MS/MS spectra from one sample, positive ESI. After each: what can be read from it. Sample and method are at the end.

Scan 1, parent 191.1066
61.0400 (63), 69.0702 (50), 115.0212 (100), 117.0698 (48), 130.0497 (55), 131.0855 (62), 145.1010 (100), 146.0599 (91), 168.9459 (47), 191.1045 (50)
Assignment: Precursor loses CH2O2 to 145.1010, C2H4O2 to 131.0855. Fragments with one fitting formula: 145.1010 C11H13+, 131.0855 C10H11+, 117.0698 C9H9+, 69.0702 C5H9+. Retention 2.0 min.

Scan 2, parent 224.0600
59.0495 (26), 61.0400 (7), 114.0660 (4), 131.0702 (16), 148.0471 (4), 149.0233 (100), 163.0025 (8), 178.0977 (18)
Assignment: Fragments with one fitting formula: 131.0702 C6H11O3+, 59.0495 C3H7O+. Retention 2.0 min.

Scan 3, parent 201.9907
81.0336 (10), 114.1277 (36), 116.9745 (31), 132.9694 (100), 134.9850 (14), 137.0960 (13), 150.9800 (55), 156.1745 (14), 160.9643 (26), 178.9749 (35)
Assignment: Reads as inorganic or metal-containing ion. (p = 0.80). Retention 2.0 min.

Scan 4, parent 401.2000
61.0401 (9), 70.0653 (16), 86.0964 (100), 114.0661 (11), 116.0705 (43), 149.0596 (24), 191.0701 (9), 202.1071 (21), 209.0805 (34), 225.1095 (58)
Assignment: C17H29N4O7+; most likely C17H28N4O7 as [M+H]+. No structure assigned. (p = 0.84). Retention 2.0 min.

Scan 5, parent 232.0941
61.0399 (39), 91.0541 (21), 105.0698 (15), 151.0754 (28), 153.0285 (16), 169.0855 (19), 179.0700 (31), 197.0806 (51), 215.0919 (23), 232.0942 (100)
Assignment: C11H15NNaO3+; most likely C11H15NO3 as [M+Na]+. No structure assigned. (p = 0.77). Retention 2.0 min.
Chance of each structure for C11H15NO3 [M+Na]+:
  5% 3-(3,4-dimethoxyphenyl)propanamide, COc1ccc(CCC(N)=O)cc1OC
  5% p-Lactophenetide, CCOc1ccc(NC(=O)C(C)O)cc1
  90% other

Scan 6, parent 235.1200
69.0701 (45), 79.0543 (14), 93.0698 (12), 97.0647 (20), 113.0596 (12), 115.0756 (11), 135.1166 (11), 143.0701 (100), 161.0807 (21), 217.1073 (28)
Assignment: Fragments with one fitting formula: 115.0756 C6H11O2+, 113.0596 C6H9O2+, 97.0647 C6H9O+, 93.0698 C7H9+, 79.0543 C6H7+, 69.0701 C5H9+. Retention 2.0 min.

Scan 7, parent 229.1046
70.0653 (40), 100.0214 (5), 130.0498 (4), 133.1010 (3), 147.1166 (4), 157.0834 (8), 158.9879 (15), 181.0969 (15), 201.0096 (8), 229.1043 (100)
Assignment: Fragments with one fitting formula: 70.0653 C4H8N+. Possible markers: 70.0653 (proline immonium). Retention 2.0 min.

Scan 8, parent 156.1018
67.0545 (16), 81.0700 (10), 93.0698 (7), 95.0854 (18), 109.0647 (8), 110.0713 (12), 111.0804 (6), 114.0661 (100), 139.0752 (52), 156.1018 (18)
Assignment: Precursor loses NH3 to 139.0752. Ion formula C8H14NO2+; adduct and structure open. Retention 2.0 min.

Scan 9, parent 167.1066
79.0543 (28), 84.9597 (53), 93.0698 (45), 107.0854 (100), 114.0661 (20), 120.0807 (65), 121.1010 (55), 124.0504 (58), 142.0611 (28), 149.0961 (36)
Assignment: Precursor loses H2O to 149.0961, CH2O2 to 121.1010, C2H4O2 to 107.0854. Fragments with one fitting formula: 149.0961 C10H13O+, 124.0504 C5H6N3O+, 121.1010 C9H13+, 120.0807 C8H10N+, 114.0661 C4H8N3O+, 107.0854 C8H11+, 93.0698 C7H9+, 79.0543 C6H7+. Possible markers: 120.0807 (phenylalanine immonium). Retention 2.0 min.

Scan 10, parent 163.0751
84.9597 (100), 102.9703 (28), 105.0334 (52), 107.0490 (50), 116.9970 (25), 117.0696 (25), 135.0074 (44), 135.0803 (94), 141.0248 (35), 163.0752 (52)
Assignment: Precursor loses CO to 135.0803, CH2O2 to 117.0696. Fragments with one fitting formula: 135.0803 C9H11O+, 117.0696 C9H9+. Retention 2.0 min.

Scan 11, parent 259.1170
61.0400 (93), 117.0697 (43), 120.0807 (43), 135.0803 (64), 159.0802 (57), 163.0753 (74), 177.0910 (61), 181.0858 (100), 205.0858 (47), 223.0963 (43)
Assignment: Precursor loses 2 H2O to 223.0963, 3 H2O to 205.0858. Fragments with one fitting formula: 135.0803 C9H11O+, 120.0807 C8H10N+, 117.0697 C9H9+. Possible markers: 120.0807 (phenylalanine immonium). Retention 2.0 min.

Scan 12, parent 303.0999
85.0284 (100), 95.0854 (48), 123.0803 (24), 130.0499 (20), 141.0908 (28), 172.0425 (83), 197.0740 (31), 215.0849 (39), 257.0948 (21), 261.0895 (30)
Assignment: Precursor loses C2H2O to 261.0895, CH2O2 to 257.0948. C12H19N2O5S+; most likely C12H18N2O5S as [M+H]+. No structure assigned. (p = 0.88). Retention 2.0 min.

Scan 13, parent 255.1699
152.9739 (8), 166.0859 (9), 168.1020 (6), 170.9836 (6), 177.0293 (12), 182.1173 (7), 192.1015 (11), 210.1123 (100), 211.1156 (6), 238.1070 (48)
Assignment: Precursor loses C2H7N to 210.1123. Best ion formula, uncertain: C13H23N2O3+. (p = 0.59). Retention 2.0 min.

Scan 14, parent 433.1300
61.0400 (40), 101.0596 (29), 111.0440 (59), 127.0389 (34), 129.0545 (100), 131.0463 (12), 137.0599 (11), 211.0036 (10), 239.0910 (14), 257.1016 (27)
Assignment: Fragments with one fitting formula: 129.0545 C6H9O3+, 127.0389 C6H7O3+, 111.0440 C6H7O2+, 101.0596 C5H9O2+. Retention 2.0 min.

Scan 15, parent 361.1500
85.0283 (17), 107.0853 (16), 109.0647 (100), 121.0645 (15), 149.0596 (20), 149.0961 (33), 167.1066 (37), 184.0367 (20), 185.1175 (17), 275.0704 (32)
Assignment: Precursor loses C6H8O6 to 185.1175. C16H25O9+; most likely C16H24O9 as [M+H]+. No structure assigned. (p = 0.89). Retention 2.0 min.

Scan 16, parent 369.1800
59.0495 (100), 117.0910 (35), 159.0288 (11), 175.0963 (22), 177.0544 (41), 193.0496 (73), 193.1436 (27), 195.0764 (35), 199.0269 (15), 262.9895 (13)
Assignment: C21H25N2O4+; most likely C21H24N2O4 as [M+H]+. No structure assigned. (p = 0.79). Retention 2.0 min.

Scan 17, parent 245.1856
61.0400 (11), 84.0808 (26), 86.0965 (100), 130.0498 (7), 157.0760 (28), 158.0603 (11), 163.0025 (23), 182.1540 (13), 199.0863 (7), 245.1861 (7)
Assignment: C12H25N2O3+; most likely C12H24N2O3 as [M+H]+. No structure assigned. Likely class: Carboxylic acids and derivatives. (p = 0.90). Retention 2.0 min.
Chance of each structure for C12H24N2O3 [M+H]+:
  11% Leucylleucine, CC(C)CC(N)C(=O)NC(CC(C)C)C(=O)O
  6% H-Leu-Ile-OH, CCC(C)C(NC(=O)C(N)CC(C)C)C(=O)O
  83% other

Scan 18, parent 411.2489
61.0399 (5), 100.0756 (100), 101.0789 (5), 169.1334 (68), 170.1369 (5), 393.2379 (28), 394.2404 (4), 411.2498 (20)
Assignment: Precursor loses H2O to 393.2379. Best ion formula, uncertain: C21H35N2O6+. (p = 0.53). Retention 2.1 min.

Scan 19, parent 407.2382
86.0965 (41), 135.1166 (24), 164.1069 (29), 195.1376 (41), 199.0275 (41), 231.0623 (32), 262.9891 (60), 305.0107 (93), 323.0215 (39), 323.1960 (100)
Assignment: Fragments with one fitting formula: 164.1069 C10H14NO+, 135.1166 C10H15+, 86.0965 C5H12N+. Possible markers: 86.0965 (leucine or isoleucine immonium). Retention 2.1 min.

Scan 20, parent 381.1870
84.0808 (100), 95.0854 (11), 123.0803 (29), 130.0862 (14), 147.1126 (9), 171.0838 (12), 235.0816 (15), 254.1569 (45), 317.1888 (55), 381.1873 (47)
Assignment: Fragments with one fitting formula: 147.1126 C6H15N2O2+, 130.0862 C6H12NO2+, 123.0803 C8H11O+, 95.0854 C7H11+, 84.0808 C5H10N+. Possible markers: 84.0808 (lysine or pipecolate immonium). Tentative formulas, best first: C16H33N2O4S2+ (100% of fragment height). Retention 2.1 min.

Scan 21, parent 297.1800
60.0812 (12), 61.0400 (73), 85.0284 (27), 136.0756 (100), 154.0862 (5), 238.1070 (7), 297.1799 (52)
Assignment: Fragments with one fitting formula: 136.0756 C8H10NO+, 85.0284 C4H5O2+, 60.0812 C3H10N+. Possible markers: 136.0756 (tyrosine immonium), 85.0284 (the acylcarnitine marker). Tentative formulas, best first: C15H25N2O4+ (90% of fragment height). If right, neutral C15H24N2O4, [M+H]+. Retention 2.1 min.

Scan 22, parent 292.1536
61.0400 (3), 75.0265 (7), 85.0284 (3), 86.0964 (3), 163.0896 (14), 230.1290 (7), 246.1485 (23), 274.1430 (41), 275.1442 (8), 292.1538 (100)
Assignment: Precursor loses H2O to 274.1430, CH2O2 to 246.1485. C16H22NO4+; most likely C16H21NO4 as [M+H]+. No structure assigned. (p = 0.79). Retention 2.1 min.
Chance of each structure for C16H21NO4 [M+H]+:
  20% O=C1CC2CC3C(=O)C4(O)N5CCCC13C4(C2)C(O)CC5
  4% O=C1C=C2C(O)(CCCN3CCC4=CCC(O)CC423)CO1
  76% other

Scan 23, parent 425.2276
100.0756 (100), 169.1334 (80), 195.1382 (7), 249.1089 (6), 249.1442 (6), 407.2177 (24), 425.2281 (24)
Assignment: Precursor loses H2O to 407.2177. Tentative formulas, best first: C21H33N2O7+ (88% of fragment height). If right, neutral C21H32N2O7, [M+H]+. Retention 2.1 min.

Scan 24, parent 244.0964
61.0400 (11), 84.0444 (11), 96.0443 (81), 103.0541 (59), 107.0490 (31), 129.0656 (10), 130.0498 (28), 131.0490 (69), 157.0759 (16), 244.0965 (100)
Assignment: C14H14NO3+; most likely C14H14NO3 as [M]+. No structure assigned. (p = 0.78). Retention 2.1 min.
Chance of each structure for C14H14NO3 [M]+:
  46% 2-(3-hydroxypyridin-1-ium-1-yl)-3-phenylpropanoate, O=C(O)C(Cc1ccccc1)[n+]1cccc(O)c1
  54% other

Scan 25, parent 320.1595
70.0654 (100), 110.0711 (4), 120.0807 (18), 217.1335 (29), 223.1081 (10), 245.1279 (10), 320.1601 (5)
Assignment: Likely Pro-Phe-Gly, O=C(O)CNC(=O)C(Cc1ccccc1)NC(=O)C1CCCN1 or a close isomer (C16H21N3O4, [M+H]+). (p = 0.78). Retention 2.1 min.
Chance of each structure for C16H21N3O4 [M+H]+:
  78% Pro-Phe-Gly, O=C(O)CNC(=O)C(Cc1ccccc1)NC(=O)C1CCCN1
  22% other

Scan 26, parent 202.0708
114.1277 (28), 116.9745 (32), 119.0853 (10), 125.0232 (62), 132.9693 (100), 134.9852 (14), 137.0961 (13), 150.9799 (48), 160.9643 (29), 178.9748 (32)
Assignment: Best ion formula, uncertain: C8H12NO5+. The call may need more than this one scan. Some main peaks are unassigned, so the spectrum may be mixed. Retention 2.1 min.

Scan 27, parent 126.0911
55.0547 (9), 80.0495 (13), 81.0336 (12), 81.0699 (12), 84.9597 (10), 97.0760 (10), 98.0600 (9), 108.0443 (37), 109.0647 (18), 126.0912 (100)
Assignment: Precursor loses NH3 to 109.0647, CH3NO to 81.0699, C2H7N to 81.0336, C2H6O to 80.0495. Ion formula C7H12NO+; adduct and structure open. Possibly formed in the source. (p = 0.99). Retention 2.1 min.

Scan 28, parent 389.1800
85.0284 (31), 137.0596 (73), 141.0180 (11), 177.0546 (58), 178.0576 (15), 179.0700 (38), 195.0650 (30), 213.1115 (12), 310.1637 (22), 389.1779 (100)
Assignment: Best ion formula, uncertain: C18H29O9+. This ion alone may not settle the call. (p = 0.64). Retention 2.1 min.

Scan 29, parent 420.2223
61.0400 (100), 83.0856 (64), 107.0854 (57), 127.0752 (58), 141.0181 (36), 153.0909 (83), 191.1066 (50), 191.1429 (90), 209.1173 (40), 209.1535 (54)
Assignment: C19H34NO9+; most likely C19H30O9 as [M+NH4]+. No structure assigned. (p = 0.91). Retention 2.1 min.

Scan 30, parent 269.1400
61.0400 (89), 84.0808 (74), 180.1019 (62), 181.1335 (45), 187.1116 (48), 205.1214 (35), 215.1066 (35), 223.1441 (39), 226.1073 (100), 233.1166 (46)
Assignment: Fragments with one fitting formula: 84.0808 C5H10N+. Possible markers: 84.0808 (lysine or pipecolate immonium). Retention 2.2 min.

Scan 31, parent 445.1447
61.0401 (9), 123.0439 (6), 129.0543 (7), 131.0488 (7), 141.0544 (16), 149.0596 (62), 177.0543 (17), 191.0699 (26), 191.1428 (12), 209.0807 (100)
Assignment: Best ion formula, uncertain: C18H25N2O11+. This ion alone may not settle the call. (p = 0.59). Retention 2.2 min.

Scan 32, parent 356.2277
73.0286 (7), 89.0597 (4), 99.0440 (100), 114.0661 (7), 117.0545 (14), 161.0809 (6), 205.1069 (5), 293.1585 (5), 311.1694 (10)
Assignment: Precursor loses C2H7N to 311.1694. Best ion formula, uncertain: C15H34NO8+. (p = 0.68). Retention 2.2 min.

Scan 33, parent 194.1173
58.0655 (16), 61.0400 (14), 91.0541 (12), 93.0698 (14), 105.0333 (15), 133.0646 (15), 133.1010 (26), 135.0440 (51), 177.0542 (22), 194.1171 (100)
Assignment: Precursor loses C3H9N to 135.0440. C11H16NO2+; most likely C11H15NO2 as [M+H]+. No structure assigned. (p = 0.85). Retention 2.2 min.
Chance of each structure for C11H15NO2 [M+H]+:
  17% 3,4-Methylenedioxy-N-methylamphetamine (MDMA), CNC(C)Cc1ccc2c(c1)OCO2
  7% 2-oxa-4-azatetracyclo[6.3.1.16,10.01,5]tridecan-3-one, O=C1NC2C3CC4CC(C3)CC2(C4)O1
  4% 1,3-Benzodioxolylbutanamine, CCC(N)Cc1ccc2c(c1)OCO2
  72% other

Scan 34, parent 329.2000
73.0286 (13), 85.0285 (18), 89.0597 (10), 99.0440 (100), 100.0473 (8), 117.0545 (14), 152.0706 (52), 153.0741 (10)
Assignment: Fragments with one fitting formula: 152.0706 C8H10NO2+, 99.0440 C5H7O2+, 89.0597 C4H9O2+, 85.0285 C4H5O2+, 73.0286 C3H5O2+. Tentative formulas, best first: C15H29N4O2S+ (64% of fragment height). If right, neutral C15H28N4O2S, [M+H]+. Retention 2.2 min.

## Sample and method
Species: Homo sapiens
Mass spectrometer: Q Exactive
Study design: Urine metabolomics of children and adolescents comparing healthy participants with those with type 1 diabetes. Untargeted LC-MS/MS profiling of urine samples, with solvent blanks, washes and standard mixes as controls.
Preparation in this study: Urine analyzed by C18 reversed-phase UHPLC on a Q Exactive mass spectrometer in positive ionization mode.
Clinical group: type 1 diabetes
Material: urine
Method: C18 RP-UHPLC positive mode, Q Exactive
Project: SEED Grants - - Urine
Tags: GNPS, Urine, SEED Grants, Metabolomics
